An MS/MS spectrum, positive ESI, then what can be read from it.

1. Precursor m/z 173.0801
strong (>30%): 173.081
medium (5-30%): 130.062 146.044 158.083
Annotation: Ion formula probably C8H13O4+. Confidence 0.51. It comes off at 757 s.

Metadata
Organism: Mus musculus
Instrument: maXis
Preparation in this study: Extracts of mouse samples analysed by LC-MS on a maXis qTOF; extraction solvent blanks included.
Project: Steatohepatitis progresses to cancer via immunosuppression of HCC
